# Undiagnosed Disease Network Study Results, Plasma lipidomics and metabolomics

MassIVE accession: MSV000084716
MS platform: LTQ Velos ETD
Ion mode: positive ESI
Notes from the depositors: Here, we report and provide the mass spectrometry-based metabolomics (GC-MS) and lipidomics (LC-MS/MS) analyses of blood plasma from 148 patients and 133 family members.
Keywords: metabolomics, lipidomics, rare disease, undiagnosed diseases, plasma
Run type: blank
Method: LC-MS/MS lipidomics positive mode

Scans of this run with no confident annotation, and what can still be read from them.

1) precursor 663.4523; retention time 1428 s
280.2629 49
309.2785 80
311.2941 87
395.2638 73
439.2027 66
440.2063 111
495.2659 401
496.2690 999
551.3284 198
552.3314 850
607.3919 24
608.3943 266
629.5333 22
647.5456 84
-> [M+H]+ of C42H63O4P, probably Tris(2,4-di-tert-butylphenyl)phosphate, CC(C)(C)c1ccc(OP(=O)(Oc2ccc(C(C)(C)C)cc2C(C)(C)C)Oc2ccc(C(C)(C)C)cc2C(C)(C)C)c(C(C)(C)C)c1.

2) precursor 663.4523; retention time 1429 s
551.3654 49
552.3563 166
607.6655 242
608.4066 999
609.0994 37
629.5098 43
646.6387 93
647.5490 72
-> Ion formula C42H64O4P+; adduct and structure open. This scan alone may not settle the call. Some main peaks are unassigned, so the spectrum may be mixed.

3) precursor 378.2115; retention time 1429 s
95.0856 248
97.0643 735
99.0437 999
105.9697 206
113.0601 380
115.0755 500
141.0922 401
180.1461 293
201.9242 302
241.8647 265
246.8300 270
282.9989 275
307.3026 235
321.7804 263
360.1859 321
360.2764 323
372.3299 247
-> Tentative composition C17H32NO8+.

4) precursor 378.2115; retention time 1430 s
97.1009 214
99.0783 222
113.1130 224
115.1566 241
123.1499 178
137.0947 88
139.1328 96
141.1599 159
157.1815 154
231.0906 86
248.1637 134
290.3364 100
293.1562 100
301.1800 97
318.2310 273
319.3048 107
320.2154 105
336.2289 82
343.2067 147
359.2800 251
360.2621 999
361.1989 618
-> Tentative composition C17H32NO8+. This scan alone may not settle the call. Some main peaks are unassigned, so the spectrum may be mixed.

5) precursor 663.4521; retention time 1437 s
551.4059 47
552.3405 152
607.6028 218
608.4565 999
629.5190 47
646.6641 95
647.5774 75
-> Tentative composition C42H64O4P+. This scan alone may not settle the call. Some main peaks are unassigned, so the spectrum may be mixed.

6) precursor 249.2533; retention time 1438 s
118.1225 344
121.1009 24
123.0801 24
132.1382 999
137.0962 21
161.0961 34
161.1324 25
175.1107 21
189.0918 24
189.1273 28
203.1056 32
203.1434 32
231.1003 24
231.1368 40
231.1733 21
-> By mass alone: 132.1382 C7H18NO+, 118.1225 C6H16NO+.

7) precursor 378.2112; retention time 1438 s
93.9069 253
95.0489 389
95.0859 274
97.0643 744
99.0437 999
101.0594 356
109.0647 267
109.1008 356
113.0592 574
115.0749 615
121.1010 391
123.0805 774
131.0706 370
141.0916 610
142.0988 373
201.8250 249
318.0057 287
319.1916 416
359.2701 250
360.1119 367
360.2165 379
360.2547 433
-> Tentative composition C17H32NO8+. This scan alone may not settle the call. (p = 0.72).
Peak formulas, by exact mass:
95.0489: C6H7O+
95.0859: C7H11+
97.0643: C6H9O+
99.0437: C5H7O2+
101.0594: C5H9O2+
109.0647: C7H9O+
109.1008: C8H13+
113.0592: C6H9O2+
115.0749: C6H11O2+
121.1010: C9H13+
123.0805: C8H11O+
131.0706: C6H11O3+
141.0916: C8H13O2+

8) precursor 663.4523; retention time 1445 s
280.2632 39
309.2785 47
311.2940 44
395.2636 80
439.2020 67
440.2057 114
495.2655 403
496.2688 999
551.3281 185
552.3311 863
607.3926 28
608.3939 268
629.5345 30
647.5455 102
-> [M+H]+ of C42H63O4P, probably Tris(2,4-di-tert-butylphenyl)phosphate, CC(C)(C)c1ccc(OP(=O)(Oc2ccc(C(C)(C)C)cc2C(C)(C)C)Oc2ccc(C(C)(C)C)cc2C(C)(C)C)c(C(C)(C)C)c1.

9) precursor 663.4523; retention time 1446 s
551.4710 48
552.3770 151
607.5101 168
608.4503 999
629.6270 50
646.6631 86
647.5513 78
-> Ion formula C42H64O4P+; adduct and structure open. This scan alone may not settle the call. Some main peaks are unassigned, so the spectrum may be mixed.

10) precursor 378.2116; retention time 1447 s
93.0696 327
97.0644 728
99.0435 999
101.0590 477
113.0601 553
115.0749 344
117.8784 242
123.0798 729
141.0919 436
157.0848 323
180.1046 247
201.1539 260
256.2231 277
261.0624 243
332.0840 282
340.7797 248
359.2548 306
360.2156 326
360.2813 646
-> Tentative composition C17H32NO8+. The call may need more than this one scan. (p = 0.52).
Peak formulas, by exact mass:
93.0696: C7H9+
97.0644: C6H9O+
99.0435: C5H7O2+
101.0590: C5H9O2+
113.0601: C6H9O2+
115.0749: C6H11O2+
123.0798: C8H11O+
157.0848: C8H13O3+

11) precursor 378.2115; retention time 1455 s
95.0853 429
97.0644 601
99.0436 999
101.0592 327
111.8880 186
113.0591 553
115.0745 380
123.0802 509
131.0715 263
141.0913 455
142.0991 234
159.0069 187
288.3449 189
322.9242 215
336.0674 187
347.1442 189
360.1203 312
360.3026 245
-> Tentative composition C17H32NO8+. This scan alone may not settle the call. (p = 0.77).
Peak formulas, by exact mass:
95.0853: C7H11+
97.0644: C6H9O+
99.0436: C5H7O2+
101.0592: C5H9O2+
113.0591: C6H9O2+
115.0745: C6H11O2+
123.0802: C8H11O+
141.0913: C8H13O2+

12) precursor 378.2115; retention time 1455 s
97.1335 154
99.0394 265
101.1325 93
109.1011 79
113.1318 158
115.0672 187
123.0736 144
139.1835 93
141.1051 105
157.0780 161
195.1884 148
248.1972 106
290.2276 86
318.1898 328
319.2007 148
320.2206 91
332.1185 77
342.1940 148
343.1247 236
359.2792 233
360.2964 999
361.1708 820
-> Tentative composition C17H32NO8+. This scan alone may not settle the call.

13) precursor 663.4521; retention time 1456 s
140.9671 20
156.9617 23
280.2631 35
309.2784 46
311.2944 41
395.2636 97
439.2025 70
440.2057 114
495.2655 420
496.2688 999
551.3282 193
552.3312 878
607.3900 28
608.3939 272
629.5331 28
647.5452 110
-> [M+H]+ of C42H63O4P, probably Tris(2,4-di-tert-butylphenyl)phosphate, CC(C)(C)c1ccc(OP(=O)(Oc2ccc(C(C)(C)C)cc2C(C)(C)C)Oc2ccc(C(C)(C)C)cc2C(C)(C)C)c(C(C)(C)C)c1.

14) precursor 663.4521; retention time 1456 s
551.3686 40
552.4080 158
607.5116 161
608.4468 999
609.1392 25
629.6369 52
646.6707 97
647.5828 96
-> Ion formula C42H64O4P+; adduct and structure open. This scan alone may not settle the call. Some main peaks are unassigned, so the spectrum may be mixed.

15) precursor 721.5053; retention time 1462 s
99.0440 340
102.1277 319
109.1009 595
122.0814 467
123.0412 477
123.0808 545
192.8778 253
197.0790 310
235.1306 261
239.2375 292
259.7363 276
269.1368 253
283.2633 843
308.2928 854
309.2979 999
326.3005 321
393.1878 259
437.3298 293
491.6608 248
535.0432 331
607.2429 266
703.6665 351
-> By mass alone: 123.0808 C8H11O+, 122.0814 C4H12NO3+, 109.1009 C8H13+, 102.1277 C6H16N+, 99.0440 C5H7O2+.
